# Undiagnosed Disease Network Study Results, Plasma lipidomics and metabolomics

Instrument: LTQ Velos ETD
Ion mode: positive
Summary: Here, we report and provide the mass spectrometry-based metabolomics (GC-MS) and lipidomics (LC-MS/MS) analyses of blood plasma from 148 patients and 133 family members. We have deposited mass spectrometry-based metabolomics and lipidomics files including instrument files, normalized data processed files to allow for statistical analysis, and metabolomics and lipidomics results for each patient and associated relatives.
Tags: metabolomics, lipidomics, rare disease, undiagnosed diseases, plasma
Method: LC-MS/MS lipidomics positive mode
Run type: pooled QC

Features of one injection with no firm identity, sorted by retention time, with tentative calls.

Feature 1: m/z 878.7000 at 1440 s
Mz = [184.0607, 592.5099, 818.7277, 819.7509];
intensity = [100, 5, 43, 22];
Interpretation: Probably PC O-44:5, C52H96NO7P, as [M+H]+. A better scan would help confirm this. (p = 0.73)

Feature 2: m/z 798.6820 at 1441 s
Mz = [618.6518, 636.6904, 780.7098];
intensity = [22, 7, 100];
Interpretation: Ion formula C47H92NO8+; adduct and structure open. A better scan would help confirm this. Much of the strong signal is not assigned to this ion.

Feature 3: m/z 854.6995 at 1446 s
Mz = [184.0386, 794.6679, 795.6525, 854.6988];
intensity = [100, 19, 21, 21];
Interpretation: Ion formula probably C50H97NO7P+. A better scan would help confirm this. (p = 0.71)

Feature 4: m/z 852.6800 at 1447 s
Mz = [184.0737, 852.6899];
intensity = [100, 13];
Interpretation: Probably PC O-42:4, C50H94NO7P, as [M+H]+. (p = 0.77)

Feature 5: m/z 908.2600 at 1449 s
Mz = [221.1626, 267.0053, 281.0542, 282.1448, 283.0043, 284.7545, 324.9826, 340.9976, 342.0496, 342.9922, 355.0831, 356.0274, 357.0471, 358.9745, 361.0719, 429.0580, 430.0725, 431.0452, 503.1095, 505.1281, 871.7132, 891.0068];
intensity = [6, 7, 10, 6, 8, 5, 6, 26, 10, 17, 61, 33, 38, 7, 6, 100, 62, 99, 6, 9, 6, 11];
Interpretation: Reads as siloxane background ion. A better scan would help confirm this. (p = 0.93)

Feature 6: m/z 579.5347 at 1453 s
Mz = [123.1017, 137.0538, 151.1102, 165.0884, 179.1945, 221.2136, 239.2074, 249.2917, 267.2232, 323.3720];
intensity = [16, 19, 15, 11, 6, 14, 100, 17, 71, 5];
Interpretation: Ion formula C37H71O4+; adduct and structure open. A better scan would help confirm this.

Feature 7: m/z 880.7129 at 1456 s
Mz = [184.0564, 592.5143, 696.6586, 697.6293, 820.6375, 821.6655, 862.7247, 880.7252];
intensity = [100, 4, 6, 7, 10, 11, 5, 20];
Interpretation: Ion formula probably C52H99NO7P+. A better scan would help confirm this.

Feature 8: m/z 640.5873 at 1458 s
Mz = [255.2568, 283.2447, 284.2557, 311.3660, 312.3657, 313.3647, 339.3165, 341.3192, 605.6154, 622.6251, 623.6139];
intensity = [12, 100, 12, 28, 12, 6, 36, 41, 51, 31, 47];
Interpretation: Peaks explained: 341.3192 C25H41+, 311.3660 C22H47+. Ion formula probably C39H78NO5+.

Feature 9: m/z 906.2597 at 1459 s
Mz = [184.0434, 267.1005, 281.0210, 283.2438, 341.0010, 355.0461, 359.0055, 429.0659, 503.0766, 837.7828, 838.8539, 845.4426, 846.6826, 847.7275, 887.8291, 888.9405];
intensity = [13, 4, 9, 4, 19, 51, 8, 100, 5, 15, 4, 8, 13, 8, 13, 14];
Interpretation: Reads as siloxane background ion. A better scan would help confirm this. (p = 0.93)

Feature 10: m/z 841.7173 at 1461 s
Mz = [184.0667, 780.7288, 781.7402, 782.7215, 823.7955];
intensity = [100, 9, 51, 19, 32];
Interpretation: Ion formula probably C49H98N2O6P+. A better scan would help confirm this. Much of the strong signal is not assigned to this ion.

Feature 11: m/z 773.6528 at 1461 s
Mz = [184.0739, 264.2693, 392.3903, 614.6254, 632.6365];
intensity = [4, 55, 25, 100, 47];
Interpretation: Losses from the precursor: C2H8NO4P to 632.6365. Fragment formulas: 632.6365 C42H82NO2+, 614.6254 C42H80NO+, 392.3903 C26H50NO+, 264.2693 C18H34N+, 184.0739 C5H15NO4P+. Probably PE-Cer 42:1;O2, C44H89N2O6P, as [M+H]+. (p = 0.73)

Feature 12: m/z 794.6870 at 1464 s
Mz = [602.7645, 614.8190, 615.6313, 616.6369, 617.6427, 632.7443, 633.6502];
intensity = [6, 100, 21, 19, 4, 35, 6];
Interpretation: Ion formula C48H92NO7+; adduct and structure open. A better scan would help confirm this. Much of the strong signal is not assigned to this ion.

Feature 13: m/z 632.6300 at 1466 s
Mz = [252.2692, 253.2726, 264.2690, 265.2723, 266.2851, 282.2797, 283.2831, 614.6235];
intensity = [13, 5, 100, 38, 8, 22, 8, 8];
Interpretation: Fragments: 282.2797 C18H36NO+, 266.2851 C18H36N+, 264.2690 C18H34N+, 252.2692 C17H34N+. Probably Cer 42:1;O2, C42H83NO3, as [M+H-H2O]+. (p = 0.83)

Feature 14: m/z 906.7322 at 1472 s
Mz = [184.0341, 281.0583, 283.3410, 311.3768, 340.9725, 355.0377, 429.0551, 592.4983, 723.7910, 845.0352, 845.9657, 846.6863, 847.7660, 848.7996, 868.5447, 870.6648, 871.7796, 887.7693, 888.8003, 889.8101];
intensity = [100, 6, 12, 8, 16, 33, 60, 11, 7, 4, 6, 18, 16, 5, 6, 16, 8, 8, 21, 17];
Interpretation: Ion formula probably C54H101NO7P+. A better scan would help confirm this.

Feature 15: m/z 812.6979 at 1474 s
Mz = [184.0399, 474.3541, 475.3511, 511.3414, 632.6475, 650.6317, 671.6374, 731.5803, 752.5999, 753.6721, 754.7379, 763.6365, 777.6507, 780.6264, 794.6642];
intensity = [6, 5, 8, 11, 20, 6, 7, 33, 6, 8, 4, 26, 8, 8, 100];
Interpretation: Ion formula C48H94NO8+; adduct and structure open. A better scan would help confirm this. (p = 0.98)

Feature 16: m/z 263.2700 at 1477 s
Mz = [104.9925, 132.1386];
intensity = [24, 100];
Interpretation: Ion formula probably C14H35N2O2+. (p = 0.74)

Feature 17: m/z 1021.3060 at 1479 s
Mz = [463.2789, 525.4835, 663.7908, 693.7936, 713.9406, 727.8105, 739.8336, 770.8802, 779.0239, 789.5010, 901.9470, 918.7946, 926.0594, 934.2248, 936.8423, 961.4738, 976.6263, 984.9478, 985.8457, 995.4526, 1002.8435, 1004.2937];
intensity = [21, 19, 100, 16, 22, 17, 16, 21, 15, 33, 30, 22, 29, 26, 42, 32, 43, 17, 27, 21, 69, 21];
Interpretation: Ion formula probably C47H54N2NaO22+. This ion alone may not settle the call. Much of the strong signal is not assigned to this ion.

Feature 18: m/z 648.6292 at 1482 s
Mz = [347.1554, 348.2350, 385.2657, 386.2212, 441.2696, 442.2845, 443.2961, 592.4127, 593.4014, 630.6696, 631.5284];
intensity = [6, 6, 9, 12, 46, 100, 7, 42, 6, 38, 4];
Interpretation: Ion formula probably C42H82NO3+. A better scan would help confirm this.

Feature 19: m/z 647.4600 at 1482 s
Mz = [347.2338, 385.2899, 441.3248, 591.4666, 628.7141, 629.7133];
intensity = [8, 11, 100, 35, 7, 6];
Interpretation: Ion formula C42H64O3P+; adduct and structure open. A better scan would help confirm this.

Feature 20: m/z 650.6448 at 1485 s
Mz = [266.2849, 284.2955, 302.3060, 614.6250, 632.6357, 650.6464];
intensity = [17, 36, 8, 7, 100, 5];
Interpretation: Losses from the precursor: H2O to 632.6357. Peaks explained: 632.6357 C42H82NO2+, 614.6250 C42H80NO+, 302.3060 C18H40NO2+, 284.2955 C18H38NO+, 266.2849 C18H36N+. Tentatively the lipid Cer 42:1;O2 (C42H83NO3, [M+H]+). (p = 0.67)

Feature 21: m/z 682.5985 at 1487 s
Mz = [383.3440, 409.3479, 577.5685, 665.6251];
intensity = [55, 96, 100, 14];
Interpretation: Ion formula probably C41H80NO6+. A better scan would help confirm this. Much of the strong signal is not assigned to this ion.

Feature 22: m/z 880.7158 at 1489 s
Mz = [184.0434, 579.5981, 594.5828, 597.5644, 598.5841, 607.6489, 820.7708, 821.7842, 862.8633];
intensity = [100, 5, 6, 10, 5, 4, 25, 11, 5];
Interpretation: Probably PC O-44:4, C52H98NO7P, as [M+H]+. A better scan would help confirm this. (p = 0.81)
